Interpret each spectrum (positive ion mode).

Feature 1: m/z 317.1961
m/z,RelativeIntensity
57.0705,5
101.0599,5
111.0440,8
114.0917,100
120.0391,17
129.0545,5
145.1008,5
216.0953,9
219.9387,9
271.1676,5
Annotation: Ion formula probably C16H29O6+. Another ion of the same compound would help confirm this. Some main peaks are unassigned, so the spectrum may be mixed. Elutes at 8.0 min.

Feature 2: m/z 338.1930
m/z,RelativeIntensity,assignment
53.9610,5,
57.0707,9,C4H9+
57.9100,5,
66.0530,5,
72.0451,15,C3H6NO+
74.0971,78,C4H12N+
77.0073,5,
100.0762,100,C5H10NO+
265.1055,6,C12H18NaO5+
335.7328,6,
Annotation: Ion formula probably C16H29NNaO5+. Another ion of the same compound would help confirm this. Elutes at 8.0 min.

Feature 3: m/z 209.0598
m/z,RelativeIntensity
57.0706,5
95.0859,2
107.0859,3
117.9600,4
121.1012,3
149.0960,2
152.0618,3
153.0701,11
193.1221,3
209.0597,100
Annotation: Ion formula probably C14H9O2+. Elutes at 8.6 min.

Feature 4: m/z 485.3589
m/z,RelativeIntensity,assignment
74.0971,11,C4H12N+
95.0497,4,C6H7O+
96.0812,5,C6H10N+
114.0917,100,C6H12NO+
132.1020,6,C6H14NO2+
208.1331,23,C12H18NO2+
228.1593,12,C12H22NO3+
321.2166,4,
339.2282,20,C18H31N2O4+
357.2386,7,C18H33N2O5+
Annotation: [M+H]+ of C26H48N2O6; a weak lead is O=C(O)CCCCCNC(=O)CCCCCCCCCCCCC(=O)NCCCCCC(=O)O or something close to it. Elutes at 8.3 min.

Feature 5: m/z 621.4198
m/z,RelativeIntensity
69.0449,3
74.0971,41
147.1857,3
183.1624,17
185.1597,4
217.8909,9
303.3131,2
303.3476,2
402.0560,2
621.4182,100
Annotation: Ion formula C30H62NaO11+; adduct and structure open. Another ion of the same compound would help confirm this. Elutes at 8.3 min.

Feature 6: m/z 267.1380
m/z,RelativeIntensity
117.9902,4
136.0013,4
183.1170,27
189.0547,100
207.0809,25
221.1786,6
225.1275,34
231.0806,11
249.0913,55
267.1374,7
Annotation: Ion formula probably C18H19O2+. Some main peaks are unassigned, so the spectrum may be mixed. Elutes at 7.6 min.

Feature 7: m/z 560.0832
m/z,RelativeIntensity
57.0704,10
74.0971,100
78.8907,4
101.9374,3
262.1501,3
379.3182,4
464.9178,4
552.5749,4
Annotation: Fragments with one fitting formula: 74.0971 C4H12N+, 57.0704 C4H9+. Candidate ion formulas, none certain: C28H18NO12+ (54% of fragment height). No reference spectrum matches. Elutes at 8.3 min.

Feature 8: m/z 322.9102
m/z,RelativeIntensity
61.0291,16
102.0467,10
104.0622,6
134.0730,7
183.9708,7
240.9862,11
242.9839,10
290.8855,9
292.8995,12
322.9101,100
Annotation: Precursor loses CH2O to 292.8995, CH4O to 290.8855. No confident formula. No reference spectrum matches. Elutes at 8.8 min.

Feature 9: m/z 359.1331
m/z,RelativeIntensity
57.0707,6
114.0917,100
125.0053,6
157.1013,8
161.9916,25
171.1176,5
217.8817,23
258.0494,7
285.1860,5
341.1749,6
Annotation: Fragments with one fitting formula: 171.1176 C13H15+, 157.1013 C12H13+, 114.0917 C6H12NO+. No confident formula. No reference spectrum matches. Elutes at 7.7 min.

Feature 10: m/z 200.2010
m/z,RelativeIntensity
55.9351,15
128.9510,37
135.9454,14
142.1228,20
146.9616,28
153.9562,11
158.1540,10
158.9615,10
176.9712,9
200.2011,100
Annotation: Ion formula probably C12H26NO+. Elutes at 8.5 min.

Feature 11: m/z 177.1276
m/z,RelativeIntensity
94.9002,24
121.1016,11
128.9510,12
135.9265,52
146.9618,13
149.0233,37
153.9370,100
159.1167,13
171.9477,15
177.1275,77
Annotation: C12H17O+; most likely C12H16O as [M+H]+. No structure assigned. Some main peaks are unassigned, so the spectrum may be mixed. Elutes at 8.6 min.

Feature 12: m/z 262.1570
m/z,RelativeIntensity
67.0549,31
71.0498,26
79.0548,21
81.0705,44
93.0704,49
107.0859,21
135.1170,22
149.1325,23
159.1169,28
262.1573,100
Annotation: Fragments with one fitting formula: 159.1169 C12H15+, 149.1325 C11H17+, 135.1170 C10H15+, 107.0859 C8H11+, 93.0704 C7H9+, 81.0705 C6H9+, 79.0548 C6H7+, 71.0498 C4H7O+, 67.0549 C5H7+. No confident formula. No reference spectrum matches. Elutes at 8.4 min.

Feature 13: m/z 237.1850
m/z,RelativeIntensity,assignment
95.0859,58,C7H11+
107.0859,44,C8H11+
109.1015,73,C8H13+
121.1019,55,C9H13+
137.0961,82,C9H13O+
161.1322,49,C12H17+
179.1434,60,C12H19O+
209.0599,100,
219.1743,45,C15H23O+
237.1857,55,precursor
Annotation: Ion formula C15H25O2+; adduct and structure open. Elutes at 8.6 min.

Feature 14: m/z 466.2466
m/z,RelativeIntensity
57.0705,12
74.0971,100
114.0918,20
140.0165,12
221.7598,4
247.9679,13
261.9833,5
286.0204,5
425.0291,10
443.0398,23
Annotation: Fragments with one fitting formula: 114.0918 C6H12NO+, 74.0971 C4H12N+, 57.0705 C4H9+. No confident formula. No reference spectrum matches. Elutes at 7.7 min.

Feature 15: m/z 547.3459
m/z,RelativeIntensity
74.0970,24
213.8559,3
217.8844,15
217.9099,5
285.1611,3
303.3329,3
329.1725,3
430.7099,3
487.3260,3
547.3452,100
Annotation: Precursor loses C2H4O2 to 487.3260. Fragments with one fitting formula: 74.0970 C4H12N+. No confident formula. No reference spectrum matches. Elutes at 8.6 min.

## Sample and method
Source given for the study: environmental samples
Acquired on: Q Exactive
Study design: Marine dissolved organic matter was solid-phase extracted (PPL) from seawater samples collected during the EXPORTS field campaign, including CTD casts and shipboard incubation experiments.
Method: LC-MS/MS positive mode, Q Exactive
Setting: shipboard incubation experiment
Material: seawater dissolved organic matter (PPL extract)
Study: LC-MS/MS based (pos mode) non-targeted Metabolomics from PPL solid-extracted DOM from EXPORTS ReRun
